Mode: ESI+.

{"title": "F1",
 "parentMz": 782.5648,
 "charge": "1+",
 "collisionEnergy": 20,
 "peaks": [[60.081, 6, "C3H10N+"], [142.087, 4], [157.135, 4], [166.061, 6], [166.085, 3], [184.072, 100, "C5H15NO4P+"], [185.077, 4], [369.350, 5, "C27H45+"], [387.197, 5], [503.488, 5], [577.512, 4], [633.646, 3], [780.548, 5], [782.564, 9, "precursor"]]}
ID: Tentatively the lipid PC 36:4 (C44H80NO8P, [M+H]+). Eluted at 721 s.

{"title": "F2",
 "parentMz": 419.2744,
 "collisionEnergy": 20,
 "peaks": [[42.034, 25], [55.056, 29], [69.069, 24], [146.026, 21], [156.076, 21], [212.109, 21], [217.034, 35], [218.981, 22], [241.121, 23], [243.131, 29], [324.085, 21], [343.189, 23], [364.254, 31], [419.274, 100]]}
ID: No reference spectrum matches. Formula: undetermined. Fragments with one fitting formula: 156.076 C6H10N3O2+, 42.034 C2H4N+. The spectrum may be mixed. Eluted at 722 s.

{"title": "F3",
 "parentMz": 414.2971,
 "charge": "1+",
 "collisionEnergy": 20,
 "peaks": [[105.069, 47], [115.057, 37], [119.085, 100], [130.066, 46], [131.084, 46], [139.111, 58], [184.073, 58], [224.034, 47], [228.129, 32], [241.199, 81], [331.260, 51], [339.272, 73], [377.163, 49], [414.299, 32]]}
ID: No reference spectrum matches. Formula: undetermined. Fragments with one fitting formula: 119.085 C9H11+. Eluted at 719 s.

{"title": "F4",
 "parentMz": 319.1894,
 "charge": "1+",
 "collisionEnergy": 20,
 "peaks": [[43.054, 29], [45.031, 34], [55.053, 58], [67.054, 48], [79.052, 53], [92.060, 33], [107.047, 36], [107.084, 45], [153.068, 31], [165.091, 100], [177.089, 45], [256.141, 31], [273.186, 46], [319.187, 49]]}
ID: Best ion formula, uncertain: C19H27O4+. Eluted at 723 s.

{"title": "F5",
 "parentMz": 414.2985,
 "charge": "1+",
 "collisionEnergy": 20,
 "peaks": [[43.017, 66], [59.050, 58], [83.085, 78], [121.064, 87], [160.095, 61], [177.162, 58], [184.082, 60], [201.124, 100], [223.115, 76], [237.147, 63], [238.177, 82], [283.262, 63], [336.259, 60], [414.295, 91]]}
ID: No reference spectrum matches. Formula: undetermined. Fragments with one fitting formula: 83.085 C6H11+, 43.017 C2H3O+. Eluted at 719 s.

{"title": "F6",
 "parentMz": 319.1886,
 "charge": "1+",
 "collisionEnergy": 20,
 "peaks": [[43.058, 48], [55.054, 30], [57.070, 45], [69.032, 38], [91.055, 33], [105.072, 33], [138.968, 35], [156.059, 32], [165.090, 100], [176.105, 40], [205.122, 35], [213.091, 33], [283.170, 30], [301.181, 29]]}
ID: Best ion formula, uncertain: C19H27O4+. Eluted at 719 s.

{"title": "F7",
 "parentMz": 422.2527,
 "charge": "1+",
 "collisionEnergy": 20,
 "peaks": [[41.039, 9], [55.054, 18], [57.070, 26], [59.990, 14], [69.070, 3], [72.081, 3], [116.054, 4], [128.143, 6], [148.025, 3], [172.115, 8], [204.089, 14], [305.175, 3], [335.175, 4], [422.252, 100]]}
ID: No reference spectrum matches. Formula: undetermined. Fragments with one fitting formula: 128.143 C8H18N+, 72.081 C4H10N+, 69.070 C5H9+, 57.070 C4H9+, 55.054 C4H7+, 41.039 C3H5+. Eluted at 720 s.

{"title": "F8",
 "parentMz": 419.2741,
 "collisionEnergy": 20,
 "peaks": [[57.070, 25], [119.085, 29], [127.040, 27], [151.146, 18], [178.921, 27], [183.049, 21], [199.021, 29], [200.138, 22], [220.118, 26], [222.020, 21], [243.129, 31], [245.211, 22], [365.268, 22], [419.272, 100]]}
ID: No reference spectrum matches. Formula: undetermined. Fragments with one fitting formula: 119.085 C9H11+, 57.070 C4H9+. Eluted at 723 s.

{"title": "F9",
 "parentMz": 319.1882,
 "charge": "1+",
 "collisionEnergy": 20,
 "peaks": [[43.018, 43, "C2H3O+"], [55.054, 66, "C4H7+"], [57.033, 37, "C3H5O+"], [57.069, 33, "C4H9+"], [71.064, 33], [103.053, 26, "C8H7+"], [133.100, 51, "C10H13+"], [145.064, 28, "C10H9O+"], [165.089, 100], [201.090, 47, "C13H13O2+"], [203.105, 56, "C13H15O2+"], [211.073, 27], [246.125, 27], [301.173, 31]]}
ID: Best ion formula, uncertain: C19H27O4+. A better scan would help confirm this. Eluted at 719 s.

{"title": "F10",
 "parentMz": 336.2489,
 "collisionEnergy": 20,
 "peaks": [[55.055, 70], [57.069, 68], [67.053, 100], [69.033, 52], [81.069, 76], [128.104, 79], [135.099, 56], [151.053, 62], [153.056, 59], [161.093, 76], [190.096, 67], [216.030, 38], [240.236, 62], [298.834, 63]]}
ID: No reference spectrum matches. Formula: undetermined. Fragments with one fitting formula: 81.069 C6H9+, 57.069 C4H9+. Eluted at 717 s.

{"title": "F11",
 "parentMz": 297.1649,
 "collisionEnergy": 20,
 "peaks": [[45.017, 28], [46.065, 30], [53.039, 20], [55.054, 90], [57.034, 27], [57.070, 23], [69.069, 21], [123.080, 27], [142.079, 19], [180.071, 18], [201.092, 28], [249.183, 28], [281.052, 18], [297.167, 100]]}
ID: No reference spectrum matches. Formula: undetermined. Fragments with one fitting formula: 57.070 C4H9+, 55.054 C4H7+, 53.039 C4H5+, 46.065 C2H8N+. Eluted at 716 s.

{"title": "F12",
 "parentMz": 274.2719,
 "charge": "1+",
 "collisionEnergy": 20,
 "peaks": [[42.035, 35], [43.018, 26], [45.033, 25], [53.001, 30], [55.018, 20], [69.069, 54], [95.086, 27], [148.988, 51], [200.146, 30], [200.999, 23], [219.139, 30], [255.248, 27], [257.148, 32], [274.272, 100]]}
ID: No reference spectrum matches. Formula: undetermined. Fragments with one fitting formula: 69.069 C5H9+, 55.018 C3H3O+, 45.033 C2H5O+, 43.018 C2H3O+. Eluted at 718 s.

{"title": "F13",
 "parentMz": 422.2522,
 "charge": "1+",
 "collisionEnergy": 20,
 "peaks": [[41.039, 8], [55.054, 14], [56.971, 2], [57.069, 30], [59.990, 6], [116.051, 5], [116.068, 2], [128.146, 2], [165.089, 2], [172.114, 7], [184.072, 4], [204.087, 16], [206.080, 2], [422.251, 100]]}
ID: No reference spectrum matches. Formula: undetermined. Fragments with one fitting formula: 57.069 C4H9+, 55.054 C4H7+, 41.039 C3H5+. Eluted at 718 s.

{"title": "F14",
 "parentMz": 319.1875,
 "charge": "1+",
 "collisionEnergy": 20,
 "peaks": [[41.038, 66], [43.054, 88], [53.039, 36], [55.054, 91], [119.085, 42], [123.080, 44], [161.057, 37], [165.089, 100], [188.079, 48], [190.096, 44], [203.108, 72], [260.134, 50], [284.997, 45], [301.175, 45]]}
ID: Best ion formula, uncertain: C19H27O4+. A better scan would help confirm this. Eluted at 718 s.

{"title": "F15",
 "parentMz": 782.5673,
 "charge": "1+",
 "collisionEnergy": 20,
 "peaks": [[60.044, 7, "C2H6NO+"], [72.081, 5, "C4H10N+"], [86.095, 6, "C5H12N+"], [124.999, 6, "C2H6O4P+"], [163.015, 7, "C5H8O4P+"], [184.072, 100, "C5H15NO4P+"], [185.077, 6], [372.180, 7, "C21H26NO5+"], [404.182, 5, "C18H31NO7P+"], [604.374, 8], [725.542, 5], [766.528, 5], [780.547, 5], [782.562, 26, "precursor"]]}
ID: Probably PC 36:4, C44H80NO8P, as [M+H]+. Eluted at 722 s.

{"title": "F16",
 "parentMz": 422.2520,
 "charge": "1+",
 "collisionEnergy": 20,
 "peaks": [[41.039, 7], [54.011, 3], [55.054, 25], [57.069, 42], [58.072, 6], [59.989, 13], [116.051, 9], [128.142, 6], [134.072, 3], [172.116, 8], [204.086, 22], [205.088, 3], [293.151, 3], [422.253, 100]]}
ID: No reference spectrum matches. Candidate ion formulas, none certain: C23H36NO6+ (51% of fragment height). Assuming C23H36NO6+: assigned ions: 204.086 C8H14NO5+, 57.069 C4H9+, 55.054 C4H7+, 41.039 C3H5+. Eluted at 717 s.

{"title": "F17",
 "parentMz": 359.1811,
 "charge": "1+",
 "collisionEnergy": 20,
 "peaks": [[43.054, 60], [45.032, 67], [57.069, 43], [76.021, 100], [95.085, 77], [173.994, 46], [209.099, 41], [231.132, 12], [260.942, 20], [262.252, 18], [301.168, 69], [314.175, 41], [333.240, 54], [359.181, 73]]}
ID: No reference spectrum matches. Formula: undetermined. Fragments with one fitting formula: 95.085 C7H11+, 57.069 C4H9+, 43.054 C3H7+. Eluted at 718 s.

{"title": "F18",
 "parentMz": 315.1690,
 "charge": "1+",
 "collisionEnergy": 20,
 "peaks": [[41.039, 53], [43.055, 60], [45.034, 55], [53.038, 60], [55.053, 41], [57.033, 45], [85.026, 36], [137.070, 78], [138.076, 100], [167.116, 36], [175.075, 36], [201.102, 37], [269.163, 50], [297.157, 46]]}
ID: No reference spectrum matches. Formula: undetermined. Neutral losses: CH2O2 to 269.163. Fragments with one fitting formula: 57.033 C3H5O+, 53.038 C4H5+, 43.055 C3H7+, 41.039 C3H5+. Eluted at 719 s.

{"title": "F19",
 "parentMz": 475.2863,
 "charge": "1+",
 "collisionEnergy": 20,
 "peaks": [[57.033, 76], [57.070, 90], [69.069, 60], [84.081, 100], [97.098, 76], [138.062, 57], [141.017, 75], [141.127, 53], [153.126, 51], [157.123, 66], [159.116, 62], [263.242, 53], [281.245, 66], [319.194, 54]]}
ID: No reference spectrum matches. Formula: undetermined. Fragments with one fitting formula: 159.116 C12H15+, 141.127 C9H17O+, 84.081 C5H10N+, 69.069 C5H9+, 57.070 C4H9+, 57.033 C3H5O+. Eluted at 721 s.

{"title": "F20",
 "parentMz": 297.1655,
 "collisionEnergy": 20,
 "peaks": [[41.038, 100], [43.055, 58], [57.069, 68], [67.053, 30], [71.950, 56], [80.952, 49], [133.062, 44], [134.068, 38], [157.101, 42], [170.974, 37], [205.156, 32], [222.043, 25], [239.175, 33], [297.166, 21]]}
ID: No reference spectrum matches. Candidate ion formulas, none certain: C20H25S+ (29% of fragment height). Fragments with one fitting formula: 57.069 C4H9+, 43.055 C3H7+, 41.038 C3H5+. Eluted at 720 s.

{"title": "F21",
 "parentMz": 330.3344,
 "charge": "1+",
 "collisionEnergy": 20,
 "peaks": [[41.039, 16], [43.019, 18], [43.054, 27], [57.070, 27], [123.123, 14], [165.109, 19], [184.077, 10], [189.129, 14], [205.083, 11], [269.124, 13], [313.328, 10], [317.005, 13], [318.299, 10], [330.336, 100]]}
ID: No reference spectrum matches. Formula: undetermined. Fragments with one fitting formula: 57.070 C4H9+, 43.054 C3H7+, 41.039 C3H5+. Eluted at 719 s.

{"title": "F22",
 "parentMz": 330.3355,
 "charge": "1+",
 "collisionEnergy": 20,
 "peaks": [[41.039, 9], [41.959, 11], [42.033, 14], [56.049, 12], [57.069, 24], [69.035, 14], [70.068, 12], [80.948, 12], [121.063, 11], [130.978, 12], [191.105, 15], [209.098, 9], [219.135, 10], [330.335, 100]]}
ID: Best ion formula, uncertain: C20H44NO2+. Eluted at 720 s.

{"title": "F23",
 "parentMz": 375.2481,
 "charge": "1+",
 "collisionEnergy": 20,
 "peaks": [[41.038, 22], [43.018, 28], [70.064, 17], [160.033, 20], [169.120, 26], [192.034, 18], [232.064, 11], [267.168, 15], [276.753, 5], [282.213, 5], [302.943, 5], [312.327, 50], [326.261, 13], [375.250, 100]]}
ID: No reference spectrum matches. Formula: undetermined. Fragments with one fitting formula: 43.018 C2H3O+, 41.038 C3H5+. Eluted at 723 s.

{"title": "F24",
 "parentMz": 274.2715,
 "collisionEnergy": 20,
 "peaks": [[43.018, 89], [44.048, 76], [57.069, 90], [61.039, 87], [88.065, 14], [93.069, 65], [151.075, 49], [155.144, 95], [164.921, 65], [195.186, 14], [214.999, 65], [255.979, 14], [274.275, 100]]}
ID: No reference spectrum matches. Formula: undetermined. Fragments with one fitting formula: 43.018 C2H3O+. Eluted at 722 s.

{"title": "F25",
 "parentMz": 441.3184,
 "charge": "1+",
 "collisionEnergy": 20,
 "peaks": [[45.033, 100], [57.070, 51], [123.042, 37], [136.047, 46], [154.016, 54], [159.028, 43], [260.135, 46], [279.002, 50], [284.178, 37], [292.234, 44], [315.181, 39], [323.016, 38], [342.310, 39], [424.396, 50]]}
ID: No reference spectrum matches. Formula: undetermined. Fragments with one fitting formula: 57.070 C4H9+, 45.033 C2H5O+. Eluted at 719 s.

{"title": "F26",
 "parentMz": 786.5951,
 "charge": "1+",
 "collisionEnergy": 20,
 "peaks": [[61.012, 2], [113.997, 2], [124.992, 3], [146.979, 2], [184.072, 100, "C5H15NO4P+"], [185.076, 4], [506.355, 3], [784.579, 5], [786.598, 10, "precursor"]]}
ID: Composition C44H85NO8P+; not identified further. Class: Glycerophospholipids. A better scan would help confirm this. Eluted at 722 s.

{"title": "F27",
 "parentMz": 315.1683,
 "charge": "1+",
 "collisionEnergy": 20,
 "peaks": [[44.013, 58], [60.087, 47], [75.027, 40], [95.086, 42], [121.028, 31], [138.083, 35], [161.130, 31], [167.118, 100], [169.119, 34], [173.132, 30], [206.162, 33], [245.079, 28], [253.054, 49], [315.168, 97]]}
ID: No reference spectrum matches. Formula: undetermined. Fragments with one fitting formula: 173.132 C13H17+, 95.086 C7H11+. Eluted at 717 s.

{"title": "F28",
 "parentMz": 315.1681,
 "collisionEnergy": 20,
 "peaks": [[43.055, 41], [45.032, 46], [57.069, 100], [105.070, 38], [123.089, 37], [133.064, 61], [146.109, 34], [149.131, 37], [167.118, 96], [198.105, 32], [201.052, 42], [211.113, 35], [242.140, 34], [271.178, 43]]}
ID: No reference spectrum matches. Candidate ion formulas, none certain: C18H23N2O3+ (47% of fragment height). Neutral losses: CO2 to 271.178. Fragments with one fitting formula: 167.118 C9H15N2O+, 105.070 C8H9+, 57.069 C4H9+. The spectrum may be mixed. Eluted at 721 s.

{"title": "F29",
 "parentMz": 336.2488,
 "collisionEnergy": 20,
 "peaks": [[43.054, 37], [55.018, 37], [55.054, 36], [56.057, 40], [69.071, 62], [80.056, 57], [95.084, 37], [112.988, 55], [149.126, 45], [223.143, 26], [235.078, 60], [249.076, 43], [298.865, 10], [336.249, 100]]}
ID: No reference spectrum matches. Formula: undetermined. Fragments with one fitting formula: 55.054 C4H7+, 55.018 C3H3O+, 43.054 C3H7+. Eluted at 716 s.

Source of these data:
Source: Homo sapiens
MS platform: Bruker TIMS tof MS
Preparation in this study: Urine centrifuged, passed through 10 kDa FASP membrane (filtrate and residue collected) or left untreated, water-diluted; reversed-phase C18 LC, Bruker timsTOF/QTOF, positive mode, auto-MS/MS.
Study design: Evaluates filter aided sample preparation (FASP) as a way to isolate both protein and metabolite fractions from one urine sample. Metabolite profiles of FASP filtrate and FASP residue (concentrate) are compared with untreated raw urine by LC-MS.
Material: urine
Extract: FASP residue (concentrate)
This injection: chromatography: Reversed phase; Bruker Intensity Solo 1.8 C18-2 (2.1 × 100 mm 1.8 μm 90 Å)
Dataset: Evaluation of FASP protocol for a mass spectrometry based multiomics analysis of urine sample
